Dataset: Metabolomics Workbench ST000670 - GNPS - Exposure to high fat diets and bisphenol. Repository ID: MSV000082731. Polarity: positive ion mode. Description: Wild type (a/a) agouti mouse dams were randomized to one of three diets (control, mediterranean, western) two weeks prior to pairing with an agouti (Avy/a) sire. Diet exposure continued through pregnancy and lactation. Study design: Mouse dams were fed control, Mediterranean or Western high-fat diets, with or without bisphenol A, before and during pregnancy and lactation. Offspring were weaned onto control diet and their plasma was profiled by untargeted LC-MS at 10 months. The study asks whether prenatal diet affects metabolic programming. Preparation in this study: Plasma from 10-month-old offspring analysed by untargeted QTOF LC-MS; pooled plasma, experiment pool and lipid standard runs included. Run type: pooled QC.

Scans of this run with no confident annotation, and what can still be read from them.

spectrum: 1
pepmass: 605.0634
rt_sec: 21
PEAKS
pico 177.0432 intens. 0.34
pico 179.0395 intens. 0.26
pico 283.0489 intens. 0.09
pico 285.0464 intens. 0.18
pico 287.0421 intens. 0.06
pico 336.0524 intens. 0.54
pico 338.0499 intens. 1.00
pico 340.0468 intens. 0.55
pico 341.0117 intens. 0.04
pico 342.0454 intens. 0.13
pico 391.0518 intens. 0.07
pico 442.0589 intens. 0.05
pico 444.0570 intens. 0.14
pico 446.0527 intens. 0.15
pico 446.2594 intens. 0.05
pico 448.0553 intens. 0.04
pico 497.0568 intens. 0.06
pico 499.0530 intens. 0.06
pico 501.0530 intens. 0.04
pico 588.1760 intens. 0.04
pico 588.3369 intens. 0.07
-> Likely inorganic or metal-containing ion. This scan alone may not settle the call.

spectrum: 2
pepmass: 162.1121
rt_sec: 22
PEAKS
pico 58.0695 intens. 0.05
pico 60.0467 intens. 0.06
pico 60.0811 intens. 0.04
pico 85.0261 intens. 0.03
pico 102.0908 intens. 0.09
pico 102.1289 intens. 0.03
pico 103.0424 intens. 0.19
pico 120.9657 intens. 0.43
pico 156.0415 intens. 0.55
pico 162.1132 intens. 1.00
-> Best ion formula, uncertain: C7H16NO3+. This scan alone may not settle the call.

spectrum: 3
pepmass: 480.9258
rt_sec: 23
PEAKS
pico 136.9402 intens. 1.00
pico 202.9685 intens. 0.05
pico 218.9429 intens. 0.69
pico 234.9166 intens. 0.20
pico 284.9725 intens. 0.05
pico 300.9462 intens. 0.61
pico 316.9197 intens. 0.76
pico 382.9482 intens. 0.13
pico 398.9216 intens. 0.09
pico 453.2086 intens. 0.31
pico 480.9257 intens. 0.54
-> Likely inorganic or metal-containing ion.

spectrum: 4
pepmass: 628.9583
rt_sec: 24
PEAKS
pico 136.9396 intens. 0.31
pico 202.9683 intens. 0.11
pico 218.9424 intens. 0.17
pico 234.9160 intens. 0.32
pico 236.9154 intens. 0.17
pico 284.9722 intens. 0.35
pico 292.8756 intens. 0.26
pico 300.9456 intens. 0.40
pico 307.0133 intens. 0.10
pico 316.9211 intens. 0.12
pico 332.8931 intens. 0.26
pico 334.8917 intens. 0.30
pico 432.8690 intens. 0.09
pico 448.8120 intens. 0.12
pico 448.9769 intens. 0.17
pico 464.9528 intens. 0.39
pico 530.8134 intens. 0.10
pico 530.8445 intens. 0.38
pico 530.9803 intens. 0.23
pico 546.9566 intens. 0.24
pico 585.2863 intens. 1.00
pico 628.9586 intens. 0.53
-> Likely inorganic or metal-containing ion.

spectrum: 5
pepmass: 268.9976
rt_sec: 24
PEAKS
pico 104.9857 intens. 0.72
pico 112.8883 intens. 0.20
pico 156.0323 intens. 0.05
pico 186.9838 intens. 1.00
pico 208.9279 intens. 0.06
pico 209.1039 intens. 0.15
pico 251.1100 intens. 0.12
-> Likely salt cluster ion: C6H9O6Na4+. This scan alone may not settle the call.

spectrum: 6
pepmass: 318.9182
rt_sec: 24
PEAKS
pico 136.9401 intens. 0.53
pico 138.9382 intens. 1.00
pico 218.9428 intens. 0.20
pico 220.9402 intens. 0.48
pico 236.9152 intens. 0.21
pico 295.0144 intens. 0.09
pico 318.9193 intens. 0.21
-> Likely inorganic or metal-containing ion.

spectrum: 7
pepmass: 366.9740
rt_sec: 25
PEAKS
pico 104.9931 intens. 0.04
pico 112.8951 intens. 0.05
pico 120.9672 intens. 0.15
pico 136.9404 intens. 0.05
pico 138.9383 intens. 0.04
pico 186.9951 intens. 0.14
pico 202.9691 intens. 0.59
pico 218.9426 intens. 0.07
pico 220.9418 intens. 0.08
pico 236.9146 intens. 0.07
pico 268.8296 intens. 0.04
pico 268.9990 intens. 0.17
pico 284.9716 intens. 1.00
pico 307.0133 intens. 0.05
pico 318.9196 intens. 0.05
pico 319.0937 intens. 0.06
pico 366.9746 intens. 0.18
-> Likely inorganic or metal-containing ion.

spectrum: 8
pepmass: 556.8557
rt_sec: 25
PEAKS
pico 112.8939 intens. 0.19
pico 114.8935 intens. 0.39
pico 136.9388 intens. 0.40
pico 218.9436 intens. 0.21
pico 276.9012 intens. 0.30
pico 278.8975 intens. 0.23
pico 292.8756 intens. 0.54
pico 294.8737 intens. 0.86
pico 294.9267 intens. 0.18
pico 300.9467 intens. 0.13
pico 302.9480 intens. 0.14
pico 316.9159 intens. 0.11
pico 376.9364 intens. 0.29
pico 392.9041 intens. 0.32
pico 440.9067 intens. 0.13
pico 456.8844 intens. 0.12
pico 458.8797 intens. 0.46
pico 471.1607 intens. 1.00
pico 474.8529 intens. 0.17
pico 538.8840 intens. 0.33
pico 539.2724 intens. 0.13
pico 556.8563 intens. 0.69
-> Likely inorganic or metal-containing ion.

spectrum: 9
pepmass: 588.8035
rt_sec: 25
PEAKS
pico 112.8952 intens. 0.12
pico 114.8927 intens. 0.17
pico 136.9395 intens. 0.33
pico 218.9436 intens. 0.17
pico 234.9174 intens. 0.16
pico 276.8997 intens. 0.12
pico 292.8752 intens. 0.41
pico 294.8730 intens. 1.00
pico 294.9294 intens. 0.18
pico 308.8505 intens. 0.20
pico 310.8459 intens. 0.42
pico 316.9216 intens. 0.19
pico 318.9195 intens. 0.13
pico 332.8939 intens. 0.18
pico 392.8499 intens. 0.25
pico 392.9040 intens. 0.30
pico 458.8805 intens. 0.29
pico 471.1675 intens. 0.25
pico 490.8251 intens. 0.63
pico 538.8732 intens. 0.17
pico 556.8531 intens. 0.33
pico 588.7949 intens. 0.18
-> Likely inorganic or metal-containing ion.

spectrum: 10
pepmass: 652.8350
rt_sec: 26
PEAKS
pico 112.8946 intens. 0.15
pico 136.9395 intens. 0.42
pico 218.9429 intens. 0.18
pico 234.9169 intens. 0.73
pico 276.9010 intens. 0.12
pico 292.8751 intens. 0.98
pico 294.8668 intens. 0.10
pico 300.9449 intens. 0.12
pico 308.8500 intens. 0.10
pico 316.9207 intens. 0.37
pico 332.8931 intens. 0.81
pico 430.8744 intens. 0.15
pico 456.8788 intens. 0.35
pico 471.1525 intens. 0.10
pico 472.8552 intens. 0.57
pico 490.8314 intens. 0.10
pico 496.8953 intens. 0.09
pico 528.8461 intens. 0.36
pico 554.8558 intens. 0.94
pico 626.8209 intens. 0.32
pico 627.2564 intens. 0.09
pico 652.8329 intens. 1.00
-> Likely inorganic or metal-containing ion.

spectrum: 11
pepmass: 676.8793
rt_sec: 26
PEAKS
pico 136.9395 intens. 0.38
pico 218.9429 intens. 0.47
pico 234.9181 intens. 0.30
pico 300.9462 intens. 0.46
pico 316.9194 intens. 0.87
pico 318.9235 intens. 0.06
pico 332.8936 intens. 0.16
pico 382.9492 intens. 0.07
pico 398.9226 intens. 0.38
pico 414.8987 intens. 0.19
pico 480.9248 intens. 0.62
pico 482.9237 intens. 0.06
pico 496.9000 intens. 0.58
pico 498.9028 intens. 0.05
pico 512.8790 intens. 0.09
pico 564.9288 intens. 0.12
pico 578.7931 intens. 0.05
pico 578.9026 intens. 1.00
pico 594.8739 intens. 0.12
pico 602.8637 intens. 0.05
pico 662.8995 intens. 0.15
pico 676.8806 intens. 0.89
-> Likely inorganic or metal-containing ion.

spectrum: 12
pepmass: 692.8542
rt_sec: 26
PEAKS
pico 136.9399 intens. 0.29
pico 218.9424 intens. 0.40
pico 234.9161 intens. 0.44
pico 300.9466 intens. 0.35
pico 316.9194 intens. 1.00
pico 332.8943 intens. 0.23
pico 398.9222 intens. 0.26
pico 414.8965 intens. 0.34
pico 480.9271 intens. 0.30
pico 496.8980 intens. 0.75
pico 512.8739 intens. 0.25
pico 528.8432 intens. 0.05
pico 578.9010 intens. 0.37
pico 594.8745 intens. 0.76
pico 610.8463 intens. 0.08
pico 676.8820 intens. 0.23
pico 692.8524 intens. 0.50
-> Likely inorganic or metal-containing ion.

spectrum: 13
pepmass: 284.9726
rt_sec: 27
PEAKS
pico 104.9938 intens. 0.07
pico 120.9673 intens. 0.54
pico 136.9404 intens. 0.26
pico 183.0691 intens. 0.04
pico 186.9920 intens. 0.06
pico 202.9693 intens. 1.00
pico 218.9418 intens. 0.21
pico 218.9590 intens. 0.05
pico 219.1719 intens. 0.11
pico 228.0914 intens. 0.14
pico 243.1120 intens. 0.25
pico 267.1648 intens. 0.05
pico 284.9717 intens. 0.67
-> Likely salt cluster ion: C6H9O6Na3K+.

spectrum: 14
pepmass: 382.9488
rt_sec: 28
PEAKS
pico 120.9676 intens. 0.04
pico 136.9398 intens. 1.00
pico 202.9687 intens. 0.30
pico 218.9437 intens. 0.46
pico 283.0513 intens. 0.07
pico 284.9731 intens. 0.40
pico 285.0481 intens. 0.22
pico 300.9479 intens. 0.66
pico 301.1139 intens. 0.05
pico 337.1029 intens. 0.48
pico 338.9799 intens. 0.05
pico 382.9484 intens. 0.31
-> Likely inorganic or metal-containing ion.

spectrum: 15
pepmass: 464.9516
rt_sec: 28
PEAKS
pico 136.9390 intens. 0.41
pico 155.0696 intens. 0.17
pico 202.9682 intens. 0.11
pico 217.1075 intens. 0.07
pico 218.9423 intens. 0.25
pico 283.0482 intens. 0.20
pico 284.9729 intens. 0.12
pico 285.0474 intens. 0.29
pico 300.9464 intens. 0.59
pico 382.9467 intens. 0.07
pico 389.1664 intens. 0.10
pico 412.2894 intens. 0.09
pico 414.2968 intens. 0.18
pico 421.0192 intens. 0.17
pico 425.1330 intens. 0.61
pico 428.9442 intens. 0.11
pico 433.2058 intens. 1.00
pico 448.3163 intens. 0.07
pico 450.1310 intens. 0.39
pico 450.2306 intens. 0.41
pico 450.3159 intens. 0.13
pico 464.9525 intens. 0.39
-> Likely inorganic or metal-containing ion. This scan alone may not settle the call.

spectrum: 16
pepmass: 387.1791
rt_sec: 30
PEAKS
pico 105.0704 intens. 0.99 C8H9+
pico 121.0640 intens. 0.12 C8H9O+
pico 267.1225 intens. 0.04 C14H19O5+
pico 302.0286 intens. 0.09
pico 346.0197 intens. 0.23
pico 387.1784 intens. 1.00 precursor
-> Tentatively Cc1ccc(C2OC3COC(c4ccc(C)cc4)OC3C(C(O)CO)O2)cc1 (C22H26O6, [M+H]+).
Ranked candidates for C22H26O6 [M+H]+: Cc1ccc(C2OC3COC(c4ccc(C)cc4)OC3C(C(O)CO)O2)cc1 (0.59); Cc1ccc(COC2OC3COC(c4ccc(C)cc4)OC3C(O)C2O)cc1 (0.05); none of these (0.36)

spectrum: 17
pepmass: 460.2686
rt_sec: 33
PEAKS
pico 119.0855 intens. 0.47 C9H11+
pico 135.0799 intens. 0.14 C9H11O+
pico 281.1373 intens. 0.08 C15H21O5+
pico 415.2105 intens. 0.62 C24H31O6+ (C2H7N lost)
pico 453.1653 intens. 0.18
pico 460.2681 intens. 1.00 precursor
-> Best ion formula, uncertain: C26H38NO6+.

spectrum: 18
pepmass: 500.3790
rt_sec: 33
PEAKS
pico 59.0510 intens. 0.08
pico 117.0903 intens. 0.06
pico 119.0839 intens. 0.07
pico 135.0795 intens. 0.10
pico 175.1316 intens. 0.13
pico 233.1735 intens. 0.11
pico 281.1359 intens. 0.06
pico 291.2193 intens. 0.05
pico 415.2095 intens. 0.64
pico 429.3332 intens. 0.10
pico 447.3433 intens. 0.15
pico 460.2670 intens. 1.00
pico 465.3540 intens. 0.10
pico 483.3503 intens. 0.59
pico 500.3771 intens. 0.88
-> Best ion formula, uncertain: C24H54NO9+. This scan alone may not settle the call.

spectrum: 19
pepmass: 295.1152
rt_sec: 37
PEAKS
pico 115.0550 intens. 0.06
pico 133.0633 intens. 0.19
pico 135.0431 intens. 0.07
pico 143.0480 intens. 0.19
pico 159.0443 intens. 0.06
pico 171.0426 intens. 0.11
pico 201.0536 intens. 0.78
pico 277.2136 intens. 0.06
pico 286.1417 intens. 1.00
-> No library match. No confident formula. Mass differences fit C6H10O5 to 133.0633. By mass alone: 115.0550 C9H7+.

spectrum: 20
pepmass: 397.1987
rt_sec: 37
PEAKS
pico 119.0850 intens. 1.00 C9H11+
pico 133.0662 intens. 0.14
pico 133.0757 intens. 0.04
pico 149.1266 intens. 0.04
pico 195.1238 intens. 0.07 C8H19O5+
pico 201.0514 intens. 0.15
pico 286.1397 intens. 0.30
pico 295.1153 intens. 0.07
pico 397.1982 intens. 0.64 precursor
-> Composition C24H29O5+; not identified further. This scan alone may not settle the call.
Ranked candidates for C24H30O6 [M+H-H2O]+: Dimethyldibenzylidene sorbitol, Cc1ccc(C2OC3COC(c4ccc(C)c(C)c4)OC3C(C(O)CO)O2)cc1C (0.17); Cc1ccc(C)c(C2OC3COC(c4cc(C)ccc4C)OC3C(C(O)CO)O2)c1 (0.06); none of these (0.77)

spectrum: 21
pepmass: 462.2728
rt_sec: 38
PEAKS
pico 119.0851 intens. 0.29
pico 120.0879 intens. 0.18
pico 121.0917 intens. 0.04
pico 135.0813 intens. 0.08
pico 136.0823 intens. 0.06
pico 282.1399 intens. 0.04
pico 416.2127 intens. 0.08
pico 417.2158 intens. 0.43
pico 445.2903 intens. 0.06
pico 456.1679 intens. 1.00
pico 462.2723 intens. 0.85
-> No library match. No confident formula. Mass differences fit C2H7N to 417.2158. By mass alone: 135.0813 C9H11O+, 119.0851 C9H11+.

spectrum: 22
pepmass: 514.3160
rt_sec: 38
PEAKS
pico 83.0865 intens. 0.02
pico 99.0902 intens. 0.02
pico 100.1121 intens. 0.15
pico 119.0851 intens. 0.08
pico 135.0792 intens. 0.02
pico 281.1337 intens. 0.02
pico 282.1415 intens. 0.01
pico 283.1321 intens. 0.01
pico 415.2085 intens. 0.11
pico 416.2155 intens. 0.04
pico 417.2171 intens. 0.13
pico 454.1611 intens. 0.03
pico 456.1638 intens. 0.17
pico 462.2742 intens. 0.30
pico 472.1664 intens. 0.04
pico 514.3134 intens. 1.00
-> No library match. No confident formula. By mass alone: 119.0851 C9H11+, 100.1121 C6H14N+, 83.0865 C6H11+.
